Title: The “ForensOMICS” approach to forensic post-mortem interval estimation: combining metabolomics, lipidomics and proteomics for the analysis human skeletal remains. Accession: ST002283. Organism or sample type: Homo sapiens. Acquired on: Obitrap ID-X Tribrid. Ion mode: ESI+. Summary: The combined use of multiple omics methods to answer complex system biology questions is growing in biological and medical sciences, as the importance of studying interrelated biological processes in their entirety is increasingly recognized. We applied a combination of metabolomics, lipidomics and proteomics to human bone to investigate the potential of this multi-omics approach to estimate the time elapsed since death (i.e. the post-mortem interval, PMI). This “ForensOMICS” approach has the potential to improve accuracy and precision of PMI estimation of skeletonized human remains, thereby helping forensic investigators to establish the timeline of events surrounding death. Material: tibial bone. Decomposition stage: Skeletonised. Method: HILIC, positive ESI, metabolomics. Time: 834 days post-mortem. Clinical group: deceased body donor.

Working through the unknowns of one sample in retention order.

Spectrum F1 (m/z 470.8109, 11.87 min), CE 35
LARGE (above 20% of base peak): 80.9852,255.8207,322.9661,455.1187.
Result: Reads as inorganic or metal-containing ion. Confidence 0.65.

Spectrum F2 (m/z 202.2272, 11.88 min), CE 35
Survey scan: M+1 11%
LARGE (above 20% of base peak): 58.0648 [C3H8N+],86.0960 [C5H12N+]. SMALL (below 20%): 72.9979,84.9385,102.0908,153.9017,162.0378,202.2272 [precursor].
Result: Likely formula C11H27N3 ([M+H]+, ion C11H28N3+). Confidence 0.82.
Candidates for C11H27N3 [M+H]+, with the chance of each: 2,6,10-Trimethyl-2,6,10-triazaundecane, CN(C)CCCN(C)CCCN(C)C (0.20); other (0.80)

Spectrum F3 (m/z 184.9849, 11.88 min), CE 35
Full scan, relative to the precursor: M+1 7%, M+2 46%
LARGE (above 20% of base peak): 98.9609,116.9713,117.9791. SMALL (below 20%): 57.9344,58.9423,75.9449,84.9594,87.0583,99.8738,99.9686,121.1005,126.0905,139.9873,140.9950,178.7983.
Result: Reads as inorganic or metal-containing ion. Confidence 0.80.
